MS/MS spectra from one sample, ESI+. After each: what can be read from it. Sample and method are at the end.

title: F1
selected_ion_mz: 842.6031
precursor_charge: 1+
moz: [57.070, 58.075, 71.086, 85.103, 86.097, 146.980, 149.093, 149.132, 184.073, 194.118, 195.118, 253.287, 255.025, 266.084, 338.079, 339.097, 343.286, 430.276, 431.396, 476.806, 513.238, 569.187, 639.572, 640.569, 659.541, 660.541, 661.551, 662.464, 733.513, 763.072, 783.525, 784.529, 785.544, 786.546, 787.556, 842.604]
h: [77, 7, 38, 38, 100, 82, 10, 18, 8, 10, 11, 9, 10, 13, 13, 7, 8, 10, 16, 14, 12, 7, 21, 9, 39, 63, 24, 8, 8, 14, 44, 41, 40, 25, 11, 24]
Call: Tentative composition C48H86NNaO7P+. (p = 0.67). Retention 863 s.
Peak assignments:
  57.070 = C4H9+
  71.086 = C5H11+
  86.097 = C5H12N+
  149.093 = C8H14NaO+
  149.132 = C11H17+
  194.118 = C11H16NO2+
  195.118 = C15H15+
  339.097 = C14H21NaO6P+
  343.286 = C20H39O4+
  733.513 = C41H75NaO7P+
  784.529 = C44H76NNaO7P+
  785.544 = C45H79NaO7P+
  842.604 = precursor

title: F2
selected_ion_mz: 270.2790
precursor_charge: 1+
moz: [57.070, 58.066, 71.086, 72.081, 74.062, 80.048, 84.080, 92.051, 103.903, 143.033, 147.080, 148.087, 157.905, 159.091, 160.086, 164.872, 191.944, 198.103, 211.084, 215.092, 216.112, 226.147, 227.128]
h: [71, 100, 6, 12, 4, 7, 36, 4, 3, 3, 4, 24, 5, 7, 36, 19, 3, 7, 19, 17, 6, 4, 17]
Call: C17H36NO+; most likely C17H35NO as [M+H]+. No structure assigned. (p = 0.81). Retention 869 s.
Peak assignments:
  57.070 = C4H9+
  58.066 = C3H8N+
  71.086 = C5H11+
  72.081 = C4H10N+
  84.080 = C5H10N+

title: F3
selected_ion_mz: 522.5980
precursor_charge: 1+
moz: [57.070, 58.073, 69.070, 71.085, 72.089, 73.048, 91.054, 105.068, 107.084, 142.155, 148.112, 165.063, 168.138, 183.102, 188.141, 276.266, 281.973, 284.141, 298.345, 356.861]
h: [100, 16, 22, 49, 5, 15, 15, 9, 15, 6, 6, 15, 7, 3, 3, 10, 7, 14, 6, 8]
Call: Ion formula C36H76N+; adduct and structure open. Retention 866 s.

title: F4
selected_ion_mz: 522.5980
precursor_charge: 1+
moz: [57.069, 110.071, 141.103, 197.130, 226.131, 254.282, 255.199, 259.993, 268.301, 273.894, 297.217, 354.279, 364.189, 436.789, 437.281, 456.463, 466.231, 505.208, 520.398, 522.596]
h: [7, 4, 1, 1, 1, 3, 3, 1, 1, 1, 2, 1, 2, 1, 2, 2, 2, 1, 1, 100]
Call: Tentative composition C36H76N+. Retention 862 s.

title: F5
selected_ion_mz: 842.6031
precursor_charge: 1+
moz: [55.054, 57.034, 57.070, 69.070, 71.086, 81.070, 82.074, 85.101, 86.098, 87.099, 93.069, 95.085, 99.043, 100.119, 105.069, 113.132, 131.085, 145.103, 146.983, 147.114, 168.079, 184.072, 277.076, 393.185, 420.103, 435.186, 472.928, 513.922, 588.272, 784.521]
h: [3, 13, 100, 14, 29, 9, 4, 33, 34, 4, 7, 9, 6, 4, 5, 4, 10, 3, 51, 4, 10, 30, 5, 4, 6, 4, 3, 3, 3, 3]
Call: C48H86NNaO7P+; most likely C48H86NO7P as [M+Na]+. No structure assigned. Likely class: Glycerophospholipids. A better scan would help confirm this. (p = 0.88). Retention 868 s.
Peak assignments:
  57.034 = C3H5O+
  57.070 = C4H9+
  69.070 = C5H9+
  71.086 = C5H11+
  81.070 = C6H9+
  85.101 = C6H13+
  93.069 = C7H9+
  95.085 = C7H11+
  99.043 = C3H8NaO2+
  105.069 = C8H9+
  113.132 = C8H17+
  131.085 = C10H11+
  146.983 = C2H5NaO4P+
  184.072 = C9H12O4+•

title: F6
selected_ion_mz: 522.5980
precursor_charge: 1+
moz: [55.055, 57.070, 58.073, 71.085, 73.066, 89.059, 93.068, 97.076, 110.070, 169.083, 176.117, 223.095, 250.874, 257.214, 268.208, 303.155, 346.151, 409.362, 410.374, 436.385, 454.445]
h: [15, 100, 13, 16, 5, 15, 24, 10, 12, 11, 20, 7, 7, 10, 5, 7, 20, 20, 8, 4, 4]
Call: Ion formula C36H76N+; adduct and structure open. Much of the strong signal is not assigned to this ion. Retention 865 s.

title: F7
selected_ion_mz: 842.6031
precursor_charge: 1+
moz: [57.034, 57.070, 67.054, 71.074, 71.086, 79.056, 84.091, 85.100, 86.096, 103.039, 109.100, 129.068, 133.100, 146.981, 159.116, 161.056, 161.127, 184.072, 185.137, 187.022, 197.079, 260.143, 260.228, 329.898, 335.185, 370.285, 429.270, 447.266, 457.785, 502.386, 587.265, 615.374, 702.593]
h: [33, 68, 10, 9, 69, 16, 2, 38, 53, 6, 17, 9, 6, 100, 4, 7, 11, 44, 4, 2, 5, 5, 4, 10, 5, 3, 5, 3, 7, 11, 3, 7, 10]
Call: C48H86NNaO7P+; most likely C48H86NO7P as [M+Na]+. No structure assigned. Likely class: Glycerophospholipids. A better scan would help confirm this. (p = 0.88). Retention 863 s.
Peak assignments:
  57.034 = C3H5O+
  57.070 = C4H9+
  67.054 = C5H7+
  71.086 = C5H11+
  86.096 = C5H12N+
  103.039 = C4H7O3+
  146.981 = C2H5NaO4P+
  159.116 = C12H15+
  184.072 = C9H12O4+•
  197.079 = C8H14NaO4+
  260.143 = C19H18N+
  502.386 = C29H53NNaO4+

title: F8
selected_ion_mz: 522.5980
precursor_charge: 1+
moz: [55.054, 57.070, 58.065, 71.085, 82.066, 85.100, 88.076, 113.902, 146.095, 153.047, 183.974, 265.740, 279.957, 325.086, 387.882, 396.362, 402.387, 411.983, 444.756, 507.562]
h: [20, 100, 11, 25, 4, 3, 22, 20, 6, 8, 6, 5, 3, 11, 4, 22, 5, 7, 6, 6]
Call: Tentatively N,N-Didodecyl-1-dodecanamine, CCCCCCCCCCCCN(CCCCCCCCCCCC)CCCCCCCCCCCC or a related isomer (C36H75N, [M+H]+). Likely class: Organonitrogen compounds. (p = 0.67). Retention 869 s.
Structure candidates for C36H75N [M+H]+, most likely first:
  N,N-Didodecyl-1-dodecanamine, CCCCCCCCCCCCN(CCCCCCCCCCCC)CCCCCCCCCCCC: 44%
  none of these: 56%
Peak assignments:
  55.054 = C4H7+
  57.070 = C4H9+
  58.065 = C3H8N+
  71.085 = C5H11+

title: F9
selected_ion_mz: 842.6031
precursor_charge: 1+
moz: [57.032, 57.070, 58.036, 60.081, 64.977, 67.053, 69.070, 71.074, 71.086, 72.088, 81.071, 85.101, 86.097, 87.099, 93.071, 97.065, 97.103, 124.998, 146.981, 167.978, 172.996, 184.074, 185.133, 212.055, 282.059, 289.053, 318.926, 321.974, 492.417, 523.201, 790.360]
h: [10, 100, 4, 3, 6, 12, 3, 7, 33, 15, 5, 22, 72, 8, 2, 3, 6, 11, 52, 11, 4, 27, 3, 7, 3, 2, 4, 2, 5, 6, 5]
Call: C48H86NNaO7P+; most likely C48H86NO7P as [M+Na]+. No structure assigned. Likely class: Glycerophospholipids. A better scan would help confirm this. (p = 0.88). Retention 864 s.
Peak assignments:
  57.070 = C4H9+
  71.086 = C5H11+
  85.101 = C6H13+
  86.097 = C5H12N+
  146.981 = C2H5NaO4P+

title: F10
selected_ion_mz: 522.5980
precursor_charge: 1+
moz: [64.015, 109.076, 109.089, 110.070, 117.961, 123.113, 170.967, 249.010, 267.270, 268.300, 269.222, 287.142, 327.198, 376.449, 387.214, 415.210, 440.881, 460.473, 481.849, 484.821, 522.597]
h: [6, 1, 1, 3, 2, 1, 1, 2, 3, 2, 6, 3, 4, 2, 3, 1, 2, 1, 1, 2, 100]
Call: Ion formula C36H76N+; adduct and structure open. A better scan would help confirm this. Retention 866 s.

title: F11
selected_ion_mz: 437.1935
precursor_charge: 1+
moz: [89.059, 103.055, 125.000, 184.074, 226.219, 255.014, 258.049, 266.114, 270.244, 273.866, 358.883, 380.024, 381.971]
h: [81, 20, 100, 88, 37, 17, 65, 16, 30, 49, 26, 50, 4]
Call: Small ions: 103.055 C8H7+, 89.059 C4H9O2+. Commonly read as 89.059 (polyethylene glycol unit), though other structures fit. Tentative formulas, best first: C24H30NaO6+, score 0.19. Retention 865 s.

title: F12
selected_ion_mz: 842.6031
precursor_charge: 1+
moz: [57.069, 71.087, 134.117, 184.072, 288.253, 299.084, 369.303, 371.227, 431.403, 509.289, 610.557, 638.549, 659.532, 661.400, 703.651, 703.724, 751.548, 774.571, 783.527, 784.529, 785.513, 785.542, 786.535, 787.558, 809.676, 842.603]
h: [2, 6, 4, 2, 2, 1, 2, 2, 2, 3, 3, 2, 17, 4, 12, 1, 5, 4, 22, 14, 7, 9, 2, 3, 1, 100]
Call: Tentatively the lipid PC O-40:6 (C48H86NO7P, [M+Na]+). (p = 0.57). Retention 864 s.
Peak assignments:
  134.117 = C6H16NO2+
  288.253 = C16H34NO3+
  610.557 = C41H72NO2+
  703.651 = C45H85NO4+•
  783.527 = C45H77NaO7P+
  784.529 = C44H76NNaO7P+
  785.542 = C45H79NaO7P+
  787.558 = C45H81NaO7P+
  842.603 = precursor

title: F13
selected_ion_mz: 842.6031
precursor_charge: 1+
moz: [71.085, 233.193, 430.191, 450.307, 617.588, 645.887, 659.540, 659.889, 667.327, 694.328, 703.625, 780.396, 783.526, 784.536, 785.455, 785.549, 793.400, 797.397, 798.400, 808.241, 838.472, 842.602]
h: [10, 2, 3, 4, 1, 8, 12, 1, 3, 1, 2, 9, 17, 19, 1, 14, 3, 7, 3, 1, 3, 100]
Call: C48H86NNaO7P+; most likely C48H86NO7P as [M+Na]+. No structure assigned. A better scan would help confirm this. (p = 0.88). Retention 863 s.
Peak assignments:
  71.085 = C5H11+
  783.526 = C45H77NaO7P+
  784.536 = C45H78NaO7P+•
  842.602 = precursor

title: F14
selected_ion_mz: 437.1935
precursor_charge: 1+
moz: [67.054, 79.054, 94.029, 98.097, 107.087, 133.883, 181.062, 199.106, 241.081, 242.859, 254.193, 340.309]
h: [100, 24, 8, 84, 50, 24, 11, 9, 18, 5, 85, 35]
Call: Tentative composition C24H30NaO6+. A better scan would help confirm this. Much of the strong signal is not assigned to this ion. Retention 864 s.

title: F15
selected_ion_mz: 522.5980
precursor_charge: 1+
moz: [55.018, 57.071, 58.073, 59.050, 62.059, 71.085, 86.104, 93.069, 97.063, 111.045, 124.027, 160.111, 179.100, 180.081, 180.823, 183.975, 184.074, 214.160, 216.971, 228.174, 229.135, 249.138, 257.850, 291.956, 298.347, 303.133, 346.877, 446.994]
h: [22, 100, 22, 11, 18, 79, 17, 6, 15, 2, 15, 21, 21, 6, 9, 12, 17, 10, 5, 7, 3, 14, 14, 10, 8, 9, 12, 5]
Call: Ion formula C36H76N+; adduct and structure open. Retention 867 s.

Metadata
Organism or sample type: Tunicata
MS platform: 6545 Q-TOF LC/MS
Preparation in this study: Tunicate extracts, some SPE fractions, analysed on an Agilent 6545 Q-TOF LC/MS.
Method: Agilent 6545 Q-TOF LC/MS
Material: tunicate
Study: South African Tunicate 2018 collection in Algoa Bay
